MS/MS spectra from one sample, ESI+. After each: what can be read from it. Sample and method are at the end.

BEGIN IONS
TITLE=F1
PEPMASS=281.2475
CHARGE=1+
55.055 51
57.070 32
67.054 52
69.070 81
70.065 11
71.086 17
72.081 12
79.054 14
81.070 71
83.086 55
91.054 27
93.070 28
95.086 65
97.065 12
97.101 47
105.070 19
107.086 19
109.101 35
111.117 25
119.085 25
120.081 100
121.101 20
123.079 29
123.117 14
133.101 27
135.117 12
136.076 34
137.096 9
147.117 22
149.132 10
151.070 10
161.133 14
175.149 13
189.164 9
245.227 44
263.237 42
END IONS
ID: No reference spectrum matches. Formula: undetermined. Losses from the precursor: H2O to 263.237, 2 H2O to 245.227. By mass alone: 95.086 C7H11+, 81.070 C6H9+, 69.070 C5H9+. RT 0.8 min.

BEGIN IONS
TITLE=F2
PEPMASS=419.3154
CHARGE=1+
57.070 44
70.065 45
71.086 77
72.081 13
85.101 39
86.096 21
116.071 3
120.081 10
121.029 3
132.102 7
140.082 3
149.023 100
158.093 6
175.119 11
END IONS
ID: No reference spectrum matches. Formula: undetermined. By mass alone: 71.086 C5H11+, 70.065 C4H8N+, 57.070 C4H9+. Often a marker: 70.065 (proline immonium); isomers are possible. RT 0.7 min.

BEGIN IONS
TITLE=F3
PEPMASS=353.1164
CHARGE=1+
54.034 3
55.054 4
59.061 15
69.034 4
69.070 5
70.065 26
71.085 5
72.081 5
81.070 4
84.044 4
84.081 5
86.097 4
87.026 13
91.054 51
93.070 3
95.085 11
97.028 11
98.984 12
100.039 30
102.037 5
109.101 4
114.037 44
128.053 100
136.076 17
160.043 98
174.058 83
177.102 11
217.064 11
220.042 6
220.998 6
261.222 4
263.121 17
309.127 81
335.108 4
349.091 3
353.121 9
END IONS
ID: Tentatively Benzylpenicilloic acid, CC1(C)SC(C(NC(=O)Cc2ccccc2)C(=O)O)NC1C(=O)O (C16H20N2O5S, [M+H]+). Likely class: Carboxylic acids and derivatives. RT 0.8 min.
Candidates for C16H20N2O5S [M+H]+, with the chance of each: 69% Benzylpenicilloic acid, CC1(C)SC(C(NC(=O)Cc2ccccc2)C(=O)O)NC1C(=O)O; 7% CC1(C)C(C(=O)O)N2C(=O)C(NC(=O)Cc3ccccc3)C2[SH]1O; 24% other

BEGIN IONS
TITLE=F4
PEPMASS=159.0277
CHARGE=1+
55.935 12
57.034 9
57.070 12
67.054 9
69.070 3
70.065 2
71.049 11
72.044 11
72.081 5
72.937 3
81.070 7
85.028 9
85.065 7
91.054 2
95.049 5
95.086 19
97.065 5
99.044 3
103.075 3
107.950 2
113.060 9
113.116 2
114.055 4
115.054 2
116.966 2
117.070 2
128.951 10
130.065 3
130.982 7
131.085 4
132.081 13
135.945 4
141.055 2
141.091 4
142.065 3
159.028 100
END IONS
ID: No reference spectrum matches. Formula: undetermined. Losses from the precursor: C2H2O3 to 85.028. By mass alone: 85.028 C4H5O2+, 71.049 C4H7O+, 57.034 C3H5O+. RT 0.6 min.

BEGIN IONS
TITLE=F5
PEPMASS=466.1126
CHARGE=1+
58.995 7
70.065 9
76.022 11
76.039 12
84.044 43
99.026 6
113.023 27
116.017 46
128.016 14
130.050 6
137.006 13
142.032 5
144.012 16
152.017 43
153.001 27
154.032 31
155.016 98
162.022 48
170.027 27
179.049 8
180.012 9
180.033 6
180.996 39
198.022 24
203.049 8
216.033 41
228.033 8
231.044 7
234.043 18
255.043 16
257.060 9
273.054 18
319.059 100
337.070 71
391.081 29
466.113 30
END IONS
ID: Ion C16H24N3O11S+, likely [M+H]+ of C16H23N3O11S; structure open. Likely class: Carboxylic acids and derivatives. RT 0.9 min.

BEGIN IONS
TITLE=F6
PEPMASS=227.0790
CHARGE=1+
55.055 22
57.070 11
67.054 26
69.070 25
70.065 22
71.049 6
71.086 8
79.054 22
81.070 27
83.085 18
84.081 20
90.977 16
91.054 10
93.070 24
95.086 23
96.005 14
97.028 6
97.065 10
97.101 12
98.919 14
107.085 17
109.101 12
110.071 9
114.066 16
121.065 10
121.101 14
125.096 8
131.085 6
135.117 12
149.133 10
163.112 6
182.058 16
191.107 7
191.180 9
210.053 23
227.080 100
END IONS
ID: [M+Na]+ of C11H12N2O2, probably Tryptophan, NC(Cc1c[nH]c2ccccc12)C(=O)O. This ion alone may not settle the call. RT 0.6 min.

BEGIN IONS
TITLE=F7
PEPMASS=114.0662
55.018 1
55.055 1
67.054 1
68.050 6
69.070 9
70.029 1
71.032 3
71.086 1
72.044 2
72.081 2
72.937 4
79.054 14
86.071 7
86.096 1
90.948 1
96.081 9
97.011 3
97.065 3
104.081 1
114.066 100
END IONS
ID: Composition C4H8N3O+; not identified further. RT 0.8 min.

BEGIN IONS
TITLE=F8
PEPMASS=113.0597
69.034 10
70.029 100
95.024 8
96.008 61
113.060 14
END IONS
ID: Composition C6H9O2+; not identified further. This scan alone may not settle the call. RT 0.7 min.

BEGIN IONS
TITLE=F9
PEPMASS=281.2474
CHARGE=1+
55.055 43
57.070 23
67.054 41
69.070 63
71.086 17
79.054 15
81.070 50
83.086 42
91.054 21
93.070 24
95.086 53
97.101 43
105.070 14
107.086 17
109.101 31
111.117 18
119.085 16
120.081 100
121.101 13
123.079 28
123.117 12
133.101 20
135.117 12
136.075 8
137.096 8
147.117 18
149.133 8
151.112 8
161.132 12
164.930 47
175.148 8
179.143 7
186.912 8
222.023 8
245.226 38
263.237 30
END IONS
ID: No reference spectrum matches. Formula: undetermined. Losses from the precursor: H2O to 263.237, 2 H2O to 245.226. By mass alone: 95.086 C7H11+, 81.070 C6H9+, 69.070 C5H9+. RT 0.6 min.

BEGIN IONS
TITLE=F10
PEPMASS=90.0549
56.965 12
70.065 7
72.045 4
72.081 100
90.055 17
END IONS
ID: Composition C3H8NO2+; not identified further. Possibly formed in the source. Much of the strong signal is not assigned to this ion. RT 0.6 min.

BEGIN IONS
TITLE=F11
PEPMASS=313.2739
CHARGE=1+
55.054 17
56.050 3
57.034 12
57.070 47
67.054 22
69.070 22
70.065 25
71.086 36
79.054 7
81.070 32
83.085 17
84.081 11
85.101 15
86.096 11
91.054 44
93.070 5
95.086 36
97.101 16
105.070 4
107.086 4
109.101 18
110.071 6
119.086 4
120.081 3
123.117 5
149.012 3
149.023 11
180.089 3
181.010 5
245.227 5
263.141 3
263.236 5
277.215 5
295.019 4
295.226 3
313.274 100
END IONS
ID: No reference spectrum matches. Formula: undetermined. By mass alone: 95.086 C7H11+, 91.054 C7H7+, 57.070 C4H9+. Often a marker: 91.054 (benzyl or tropylium); isomers are possible. RT 0.9 min.

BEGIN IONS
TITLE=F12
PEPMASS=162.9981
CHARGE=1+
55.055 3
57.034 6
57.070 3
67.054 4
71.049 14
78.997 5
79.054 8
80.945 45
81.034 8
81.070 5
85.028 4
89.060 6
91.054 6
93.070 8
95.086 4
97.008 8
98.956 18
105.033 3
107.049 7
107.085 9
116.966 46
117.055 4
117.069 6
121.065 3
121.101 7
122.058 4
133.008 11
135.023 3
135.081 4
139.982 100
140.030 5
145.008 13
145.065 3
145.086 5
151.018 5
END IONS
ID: Likely inorganic or metal-containing ion. This scan alone may not settle the call. RT 0.8 min.

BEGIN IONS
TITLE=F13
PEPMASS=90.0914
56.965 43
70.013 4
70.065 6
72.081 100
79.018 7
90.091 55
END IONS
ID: Tentatively Dimethylethanolamine, CN(C)CCO or a related isomer (C4H11NO, [M+H]+). Likely class: Organonitrogen compounds. RT 0.7 min.
Candidates for C4H11NO [M+H]+, with the chance of each: 49% Dimethylethanolamine, CN(C)CCO; 51% other

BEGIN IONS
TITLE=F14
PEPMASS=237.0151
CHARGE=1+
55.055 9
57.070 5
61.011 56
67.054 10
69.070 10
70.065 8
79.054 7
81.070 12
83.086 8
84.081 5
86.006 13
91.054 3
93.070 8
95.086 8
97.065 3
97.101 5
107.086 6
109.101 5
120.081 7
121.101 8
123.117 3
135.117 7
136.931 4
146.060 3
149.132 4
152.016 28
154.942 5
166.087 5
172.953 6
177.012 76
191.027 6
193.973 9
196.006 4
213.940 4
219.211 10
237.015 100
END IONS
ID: Tentatively 2-(4,5-dihydro-1,3-thiazol-2-yl)-1,3-benzothiazol-6-ol, Oc1ccc2nc(C3=NCCS3)sc2c1 (C10H8N2OS2, [M+H]+). Likely class: Benzothiazoles. RT 0.8 min.
Candidates for C10H8N2OS2 [M+H]+, with the chance of each: 50% 2-(4,5-dihydro-1,3-thiazol-2-yl)-1,3-benzothiazol-6-ol, Oc1ccc2nc(C3=NCCS3)sc2c1; 4% 2-(4,5-dihydro-1,3-thiazol-2-yl)-1,2-benzothiazol-3-one, O=c1c2ccccc2sn1C1=NCCS1; 4% 2-(4,5-dihydro-1,3-thiazol-2-yl)-1,3-benzothiazol-4-ol, Oc1cccc2sc(C3=NCCS3)nc12; 42% other

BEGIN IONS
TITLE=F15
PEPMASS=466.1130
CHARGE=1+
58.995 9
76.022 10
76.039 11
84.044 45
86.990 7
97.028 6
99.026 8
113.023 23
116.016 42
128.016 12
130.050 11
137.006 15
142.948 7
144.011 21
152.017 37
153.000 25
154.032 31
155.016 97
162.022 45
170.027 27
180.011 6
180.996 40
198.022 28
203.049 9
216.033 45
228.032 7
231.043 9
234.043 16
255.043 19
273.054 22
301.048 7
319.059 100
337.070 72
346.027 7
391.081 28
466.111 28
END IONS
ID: Main product ions: 337.070 C11H17N2O8S+, 319.059 C11H15N2O7S+, 155.016 C7H7O2S+. Ion C16H24N3O11S+, likely [M+H]+ of C16H23N3O11S; structure open. Likely class: Carboxylic acids and derivatives. RT 0.7 min.

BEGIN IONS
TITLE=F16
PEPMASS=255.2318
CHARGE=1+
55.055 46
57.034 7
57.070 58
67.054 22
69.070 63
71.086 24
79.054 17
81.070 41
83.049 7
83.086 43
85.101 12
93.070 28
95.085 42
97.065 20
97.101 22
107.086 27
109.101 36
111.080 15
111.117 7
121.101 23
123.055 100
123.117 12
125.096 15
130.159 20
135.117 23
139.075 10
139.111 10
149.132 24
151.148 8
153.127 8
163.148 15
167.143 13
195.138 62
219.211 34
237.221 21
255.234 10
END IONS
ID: Composition C16H31O2+; not identified further. Likely class: Fatty Acyls. RT 0.8 min.

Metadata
Sample origin: Mus musculus
Acquired on: Q Exactive
Preparation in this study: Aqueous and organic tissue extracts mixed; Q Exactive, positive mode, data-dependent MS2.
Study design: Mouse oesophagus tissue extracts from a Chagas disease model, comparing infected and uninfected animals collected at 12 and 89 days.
Sample: extract: aqueous and organic extracts mixed; method: Q Exactive, positive mode, ddMS2; material: oesophagus tissue
Data set: Mice GIMap Oesophagus Positive
